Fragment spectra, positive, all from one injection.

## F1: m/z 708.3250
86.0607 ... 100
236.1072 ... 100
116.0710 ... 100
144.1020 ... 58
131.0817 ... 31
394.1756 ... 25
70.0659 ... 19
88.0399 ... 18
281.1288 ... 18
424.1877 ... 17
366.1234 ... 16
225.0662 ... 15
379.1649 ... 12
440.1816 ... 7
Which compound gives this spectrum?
Small ions: 144.1020 C7H14NO2+, 131.0817 C5H11N2O2+, 116.0710 C5H10NO2+, 88.0399 C3H6NO2+, 86.0607 C4H8NO+. No formula scored well. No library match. Elutes at 34.3 min.

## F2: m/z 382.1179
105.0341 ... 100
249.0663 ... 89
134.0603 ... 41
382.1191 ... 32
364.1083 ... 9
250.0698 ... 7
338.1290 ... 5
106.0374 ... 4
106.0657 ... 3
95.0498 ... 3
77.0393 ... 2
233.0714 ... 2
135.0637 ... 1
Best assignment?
No formula scored well. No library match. Elutes at 34.7 min.

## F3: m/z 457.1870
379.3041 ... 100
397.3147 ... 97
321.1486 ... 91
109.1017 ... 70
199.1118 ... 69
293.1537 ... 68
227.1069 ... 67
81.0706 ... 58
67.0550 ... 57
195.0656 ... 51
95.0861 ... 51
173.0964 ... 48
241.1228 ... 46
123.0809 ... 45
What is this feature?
Small ions: 123.0809 C8H11O+, 109.1017 C8H13+, 95.0861 C7H11+. No formula scored well. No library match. Elutes at 34.2 min.

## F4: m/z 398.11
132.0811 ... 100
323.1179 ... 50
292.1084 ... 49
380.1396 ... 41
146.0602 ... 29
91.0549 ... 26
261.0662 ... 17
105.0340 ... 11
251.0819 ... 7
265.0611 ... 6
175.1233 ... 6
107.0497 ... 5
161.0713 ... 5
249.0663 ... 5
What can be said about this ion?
Small ions: 132.0811 C9H10N+, 107.0497 C7H7O+. No formula scored well. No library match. Elutes at 34.2 min.

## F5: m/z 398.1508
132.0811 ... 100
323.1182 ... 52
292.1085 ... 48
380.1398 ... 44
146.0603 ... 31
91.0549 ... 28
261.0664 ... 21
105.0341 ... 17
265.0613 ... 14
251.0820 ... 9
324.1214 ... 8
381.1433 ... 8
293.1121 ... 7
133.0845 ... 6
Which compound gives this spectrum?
Small ions: 132.0811 C9H10N+. No formula scored well. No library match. Elutes at 34.3 min.

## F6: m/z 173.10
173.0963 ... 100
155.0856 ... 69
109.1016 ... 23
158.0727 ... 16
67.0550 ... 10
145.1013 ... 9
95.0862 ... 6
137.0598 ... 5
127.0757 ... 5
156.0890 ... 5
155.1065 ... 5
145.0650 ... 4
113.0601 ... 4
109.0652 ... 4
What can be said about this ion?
Small ions: 109.1016 C8H13+. No formula scored well. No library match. Elutes at 34.8 min.

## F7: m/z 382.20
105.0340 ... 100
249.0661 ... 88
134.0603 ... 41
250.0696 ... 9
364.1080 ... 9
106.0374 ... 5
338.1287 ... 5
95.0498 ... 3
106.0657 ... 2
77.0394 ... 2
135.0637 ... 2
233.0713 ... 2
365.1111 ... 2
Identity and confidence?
No formula scored well. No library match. Elutes at 34.8 min.

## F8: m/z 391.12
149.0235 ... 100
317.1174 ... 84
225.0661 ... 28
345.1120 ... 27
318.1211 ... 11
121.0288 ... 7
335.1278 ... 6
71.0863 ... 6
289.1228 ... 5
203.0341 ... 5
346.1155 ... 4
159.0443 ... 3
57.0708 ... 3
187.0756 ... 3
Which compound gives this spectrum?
No formula scored well. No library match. Elutes at 34.5 min.

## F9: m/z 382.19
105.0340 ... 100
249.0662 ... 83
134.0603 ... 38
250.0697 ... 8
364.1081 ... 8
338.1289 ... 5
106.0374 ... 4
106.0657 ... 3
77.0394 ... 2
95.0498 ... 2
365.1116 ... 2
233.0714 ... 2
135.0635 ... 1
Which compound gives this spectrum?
No formula scored well. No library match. Elutes at 34.7 min.

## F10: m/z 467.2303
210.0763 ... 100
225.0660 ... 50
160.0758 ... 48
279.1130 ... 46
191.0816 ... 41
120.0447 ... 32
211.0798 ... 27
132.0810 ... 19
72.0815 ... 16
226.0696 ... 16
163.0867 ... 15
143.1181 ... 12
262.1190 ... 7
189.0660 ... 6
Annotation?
Small ions: 143.1181 C7H15N2O+, 132.0810 C9H10N+. No formula scored well. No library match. Elutes at 34.1 min.

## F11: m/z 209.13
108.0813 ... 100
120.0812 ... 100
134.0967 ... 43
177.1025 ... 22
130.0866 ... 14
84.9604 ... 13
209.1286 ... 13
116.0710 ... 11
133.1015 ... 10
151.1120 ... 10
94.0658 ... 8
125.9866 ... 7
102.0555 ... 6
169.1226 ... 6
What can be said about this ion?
Small ions: 151.1120 C10H15O+, 134.0967 C9H12N+, 133.1015 C10H13+, 130.0866 C6H12NO2+, 120.0812 C8H10N+, 116.0710 C5H10NO2+, 108.0813 C7H10N+, 102.0555 C4H8NO2+, 94.0658 C6H8N+. No formula scored well. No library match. Elutes at 34.3 min.

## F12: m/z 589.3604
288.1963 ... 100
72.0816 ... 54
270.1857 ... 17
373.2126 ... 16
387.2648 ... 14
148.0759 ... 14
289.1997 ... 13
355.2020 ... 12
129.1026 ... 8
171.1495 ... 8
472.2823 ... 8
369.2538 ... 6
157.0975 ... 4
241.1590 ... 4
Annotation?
Small ions: 171.1495 C9H19N2O+, 129.1026 C6H13N2O+. No formula scored well. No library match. Elutes at 34.3 min.

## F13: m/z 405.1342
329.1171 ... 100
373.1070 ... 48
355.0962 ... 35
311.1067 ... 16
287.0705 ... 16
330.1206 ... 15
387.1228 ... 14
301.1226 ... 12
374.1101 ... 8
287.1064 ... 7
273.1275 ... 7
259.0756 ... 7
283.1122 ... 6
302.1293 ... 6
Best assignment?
No formula scored well. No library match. Elutes at 34.5 min.

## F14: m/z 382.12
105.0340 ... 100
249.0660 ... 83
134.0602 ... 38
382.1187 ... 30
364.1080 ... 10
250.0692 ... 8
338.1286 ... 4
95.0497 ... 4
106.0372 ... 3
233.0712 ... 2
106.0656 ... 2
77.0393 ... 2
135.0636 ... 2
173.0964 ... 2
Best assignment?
No formula scored well. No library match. Elutes at 34.3 min.

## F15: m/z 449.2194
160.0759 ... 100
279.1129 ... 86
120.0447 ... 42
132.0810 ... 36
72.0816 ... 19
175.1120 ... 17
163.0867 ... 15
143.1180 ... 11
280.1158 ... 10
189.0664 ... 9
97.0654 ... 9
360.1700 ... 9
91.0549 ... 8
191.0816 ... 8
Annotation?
Small ions: 163.0867 C9H11N2O+, 143.1180 C7H15N2O+, 132.0810 C9H10N+, 97.0654 C6H9O+, 91.0549 C7H7+. No formula scored well. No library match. Elutes at 34.2 min.

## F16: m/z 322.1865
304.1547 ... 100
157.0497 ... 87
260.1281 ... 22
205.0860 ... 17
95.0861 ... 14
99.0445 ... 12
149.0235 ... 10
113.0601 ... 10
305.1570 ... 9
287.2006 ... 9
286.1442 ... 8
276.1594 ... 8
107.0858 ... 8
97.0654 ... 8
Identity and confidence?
Small ions: 113.0601 C6H9O2+, 107.0858 C8H11+, 99.0445 C5H7O2+, 97.0654 C6H9O+, 95.0861 C7H11+. No formula scored well. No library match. Elutes at 34.2 min.

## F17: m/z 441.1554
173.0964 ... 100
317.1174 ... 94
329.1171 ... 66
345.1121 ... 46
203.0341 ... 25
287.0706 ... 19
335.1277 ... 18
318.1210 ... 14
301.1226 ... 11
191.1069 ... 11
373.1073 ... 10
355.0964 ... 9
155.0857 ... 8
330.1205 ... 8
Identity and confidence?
Probably not a sample metabolite as such: calcium adduct ion, CaC16H30N2O8Na+. (p = 0.59). Elutes at 34.7 min.

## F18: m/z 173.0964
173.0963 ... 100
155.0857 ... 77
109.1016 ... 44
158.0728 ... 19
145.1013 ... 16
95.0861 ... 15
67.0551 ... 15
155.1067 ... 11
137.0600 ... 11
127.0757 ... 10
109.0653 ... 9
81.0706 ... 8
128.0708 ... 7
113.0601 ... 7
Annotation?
Small ions: 155.0857 C12H11+, 145.1013 C11H13+, 109.1016 C8H13+, 95.0861 C7H11+. No formula scored well. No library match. Elutes at 34.4 min.

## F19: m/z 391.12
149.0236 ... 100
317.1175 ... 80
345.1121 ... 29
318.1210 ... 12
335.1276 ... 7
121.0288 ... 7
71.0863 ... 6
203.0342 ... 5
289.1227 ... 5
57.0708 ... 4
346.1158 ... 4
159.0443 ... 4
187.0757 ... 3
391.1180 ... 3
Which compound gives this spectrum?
No formula scored well. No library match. Elutes at 34.8 min.

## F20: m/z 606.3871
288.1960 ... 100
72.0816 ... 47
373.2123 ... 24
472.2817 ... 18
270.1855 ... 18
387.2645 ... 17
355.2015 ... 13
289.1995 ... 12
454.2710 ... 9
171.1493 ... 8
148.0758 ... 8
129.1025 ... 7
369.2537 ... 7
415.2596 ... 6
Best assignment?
Small ions: 171.1493 C9H19N2O+, 129.1025 C6H13N2O+. No formula scored well. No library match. Elutes at 34.3 min.

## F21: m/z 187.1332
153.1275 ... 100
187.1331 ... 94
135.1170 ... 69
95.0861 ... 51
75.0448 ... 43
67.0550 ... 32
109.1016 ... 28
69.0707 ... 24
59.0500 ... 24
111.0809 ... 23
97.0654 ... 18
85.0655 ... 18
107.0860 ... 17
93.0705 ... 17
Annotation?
Small ions: 153.1275 C10H17O+, 135.1170 C10H15+, 111.0809 C7H11O+, 109.1016 C8H13+, 97.0654 C6H9O+, 95.0861 C7H11+. No formula scored well. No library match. Elutes at 34.2 min.

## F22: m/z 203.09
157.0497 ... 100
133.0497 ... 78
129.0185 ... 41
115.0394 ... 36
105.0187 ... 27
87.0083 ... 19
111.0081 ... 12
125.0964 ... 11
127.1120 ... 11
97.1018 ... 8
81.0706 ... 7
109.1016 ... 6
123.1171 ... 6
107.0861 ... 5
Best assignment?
Small ions: 157.0497 C7H9O4+, 133.0497 C5H9O4+, 129.0185 C5H5O4+, 127.1120 C8H15O+, 125.0964 C8H13O+, 115.0394 C5H7O3+, 105.0187 C3H5O4+. No formula scored well. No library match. Elutes at 34.4 min.

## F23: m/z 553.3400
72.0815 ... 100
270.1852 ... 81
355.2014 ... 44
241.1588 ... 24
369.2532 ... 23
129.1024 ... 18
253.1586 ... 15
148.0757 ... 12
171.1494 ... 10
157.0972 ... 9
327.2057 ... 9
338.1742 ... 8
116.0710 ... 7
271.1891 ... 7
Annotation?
Small ions: 171.1494 C9H19N2O+, 157.0972 C7H13N2O2+, 148.0757 C9H10NO+, 129.1024 C6H13N2O+, 116.0710 C5H10NO2+. No formula scored well. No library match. Elutes at 34.1 min.

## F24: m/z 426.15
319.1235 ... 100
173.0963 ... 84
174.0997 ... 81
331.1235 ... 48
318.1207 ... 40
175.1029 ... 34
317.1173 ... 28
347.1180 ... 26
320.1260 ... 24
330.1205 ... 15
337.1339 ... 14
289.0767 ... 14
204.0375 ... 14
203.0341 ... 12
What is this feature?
Probably not a sample metabolite as such: calcium adduct ion, CaC18H29N3O4Cl+. (p = 0.54). Elutes at 34.6 min.

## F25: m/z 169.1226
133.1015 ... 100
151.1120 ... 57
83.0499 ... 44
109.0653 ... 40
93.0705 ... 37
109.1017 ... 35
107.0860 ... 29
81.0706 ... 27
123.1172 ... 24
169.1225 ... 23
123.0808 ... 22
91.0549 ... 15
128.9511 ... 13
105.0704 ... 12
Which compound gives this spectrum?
Small ions: 151.1120 C10H15O+, 123.1172 C9H15+, 123.0808 C8H11O+, 109.1017 C8H13+, 109.0653 C7H9O+, 107.0860 C8H11+, 93.0705 C7H9+. No formula scored well. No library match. Elutes at 34.4 min.

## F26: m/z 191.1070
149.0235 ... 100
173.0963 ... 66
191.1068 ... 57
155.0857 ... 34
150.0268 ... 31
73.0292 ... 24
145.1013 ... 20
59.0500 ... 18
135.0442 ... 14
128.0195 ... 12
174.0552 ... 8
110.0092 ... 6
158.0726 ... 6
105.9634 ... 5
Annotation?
Small ions: 145.1013 C11H13+. No formula scored well. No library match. Elutes at 34.1 min.

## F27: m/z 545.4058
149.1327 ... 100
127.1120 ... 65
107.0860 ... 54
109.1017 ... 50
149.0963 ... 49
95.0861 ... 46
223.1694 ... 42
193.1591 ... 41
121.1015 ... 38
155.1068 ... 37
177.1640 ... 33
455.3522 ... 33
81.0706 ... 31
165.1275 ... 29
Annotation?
Small ions: 165.1275 C11H17O+, 155.1068 C9H15O2+, 149.1327 C11H17+, 149.0963 C10H13O+, 127.1120 C8H15O+, 121.1015 C9H13+, 109.1017 C8H13+, 107.0860 C8H11+, 95.0861 C7H11+. No formula scored well. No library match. Elutes at 34.5 min.

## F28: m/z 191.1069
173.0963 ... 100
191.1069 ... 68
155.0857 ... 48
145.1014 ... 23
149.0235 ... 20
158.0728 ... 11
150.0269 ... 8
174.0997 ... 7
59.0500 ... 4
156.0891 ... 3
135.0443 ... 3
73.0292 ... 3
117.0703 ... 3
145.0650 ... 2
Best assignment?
Small ions: 145.1014 C11H13+. No formula scored well. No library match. Elutes at 34.5 min.

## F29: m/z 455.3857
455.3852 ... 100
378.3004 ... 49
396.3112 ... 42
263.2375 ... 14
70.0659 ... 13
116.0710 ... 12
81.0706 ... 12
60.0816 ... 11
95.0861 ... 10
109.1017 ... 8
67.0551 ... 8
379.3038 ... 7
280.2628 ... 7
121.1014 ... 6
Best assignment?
Small ions: 121.1014 C9H13+, 116.0710 C5H10NO2+, 109.1017 C8H13+, 95.0861 C7H11+. No formula scored well. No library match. Elutes at 34.2 min.

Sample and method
Source: Aspergillus terreus
Instrument: Q Exactive
Study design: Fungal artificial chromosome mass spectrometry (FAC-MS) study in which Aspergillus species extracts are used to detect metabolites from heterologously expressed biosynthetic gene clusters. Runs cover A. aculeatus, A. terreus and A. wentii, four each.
Title: FAC-MS A terreus
